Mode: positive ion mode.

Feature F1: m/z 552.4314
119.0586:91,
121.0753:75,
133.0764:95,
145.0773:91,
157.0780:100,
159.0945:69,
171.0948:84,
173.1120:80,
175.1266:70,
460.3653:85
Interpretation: Fragments with one fitting formula: 133.0764 C8H9N2+. No confident formula. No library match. Retention time: 7.5 min.

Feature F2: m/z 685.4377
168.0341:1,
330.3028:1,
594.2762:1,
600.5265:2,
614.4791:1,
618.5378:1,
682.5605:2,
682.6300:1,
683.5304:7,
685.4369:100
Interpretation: The ion is C42H63NaO4P+. This ion alone may not settle the call. Retention time: 7.9 min.

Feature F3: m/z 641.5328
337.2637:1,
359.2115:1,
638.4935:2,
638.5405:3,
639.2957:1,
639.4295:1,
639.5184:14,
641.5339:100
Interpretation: Likely inorganic or metal-containing ion. Confidence 0.80. Retention time: 7.7 min.

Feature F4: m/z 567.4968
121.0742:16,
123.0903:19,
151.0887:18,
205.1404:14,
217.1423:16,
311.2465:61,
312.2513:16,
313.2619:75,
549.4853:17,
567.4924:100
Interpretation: Precursor loses H2O to 549.4853. No confident formula. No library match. Retention time: 7.3 min.

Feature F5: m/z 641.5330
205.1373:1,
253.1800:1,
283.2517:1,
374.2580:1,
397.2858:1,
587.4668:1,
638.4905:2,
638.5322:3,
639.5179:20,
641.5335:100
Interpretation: Likely inorganic or metal-containing ion. Confidence 0.80. Retention time: 7.7 min.

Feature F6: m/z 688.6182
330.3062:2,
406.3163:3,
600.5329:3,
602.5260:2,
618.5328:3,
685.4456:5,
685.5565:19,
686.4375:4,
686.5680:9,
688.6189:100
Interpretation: Likely inorganic or metal-containing ion. This scan alone may not settle the call. Confidence 0.70. Retention time: 7.6 min.

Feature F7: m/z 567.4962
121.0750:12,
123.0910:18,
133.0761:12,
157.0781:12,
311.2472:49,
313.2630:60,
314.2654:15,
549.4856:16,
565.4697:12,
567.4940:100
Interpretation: Precursor loses H2O to 549.4856. Fragments with one fitting formula: 133.0761 C8H9N2+. No confident formula. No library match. Retention time: 7.4 min.

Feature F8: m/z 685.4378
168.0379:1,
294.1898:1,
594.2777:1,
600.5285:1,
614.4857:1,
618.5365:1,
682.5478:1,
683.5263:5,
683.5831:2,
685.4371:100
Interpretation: The ion is C42H63NaO4P+. This ion alone may not settle the call. Retention time: 7.9 min.

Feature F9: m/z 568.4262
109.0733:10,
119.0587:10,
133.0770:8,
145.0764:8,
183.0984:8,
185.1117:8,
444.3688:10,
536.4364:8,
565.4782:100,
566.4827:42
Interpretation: Fragments with one fitting formula: 145.0764 C9H9N2+. No confident formula. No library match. Retention time: 7.9 min.

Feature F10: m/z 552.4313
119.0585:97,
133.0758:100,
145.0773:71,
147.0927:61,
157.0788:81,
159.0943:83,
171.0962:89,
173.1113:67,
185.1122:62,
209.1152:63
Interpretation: Fragments with one fitting formula: 133.0758 C8H9N2+. No confident formula. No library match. Retention time: 7.5 min.

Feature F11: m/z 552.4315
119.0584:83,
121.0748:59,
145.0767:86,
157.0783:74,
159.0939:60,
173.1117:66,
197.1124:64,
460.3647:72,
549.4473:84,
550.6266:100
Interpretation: No confident formula. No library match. Retention time: 7.4 min.

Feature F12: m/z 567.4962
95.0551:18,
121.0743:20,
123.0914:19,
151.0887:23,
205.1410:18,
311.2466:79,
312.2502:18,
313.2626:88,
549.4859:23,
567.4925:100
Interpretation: Precursor loses H2O to 549.4859. Fragments with one fitting formula: 123.0914 C7H11N2+. No confident formula. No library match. Retention time: 7.3 min.

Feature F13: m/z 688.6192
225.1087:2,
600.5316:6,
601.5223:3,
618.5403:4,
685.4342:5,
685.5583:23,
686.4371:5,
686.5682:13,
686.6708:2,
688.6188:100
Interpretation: Likely inorganic or metal-containing ion. This scan alone may not settle the call. Confidence 0.78. Retention time: 7.6 min.

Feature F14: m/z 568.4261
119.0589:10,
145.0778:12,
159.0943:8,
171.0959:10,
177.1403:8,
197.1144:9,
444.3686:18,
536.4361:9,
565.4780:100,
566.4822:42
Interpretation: No confident formula. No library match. Retention time: 7.9 min.

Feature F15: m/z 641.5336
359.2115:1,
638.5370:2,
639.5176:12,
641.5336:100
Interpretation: Likely inorganic or metal-containing ion. Confidence 0.80. Retention time: 7.8 min.

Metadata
Sample origin: Moorena bouillonii
MS platform: impact HD
Setting: Papua New Guinea
Material: cyanobacterial biomass
Shrimp association: shrimp
Latitude and longitude as deposited: 10.55 S, 151.04 E
Extract: dichloromethane-methanol (2:1)
Title: Moorena bouillonii extracts
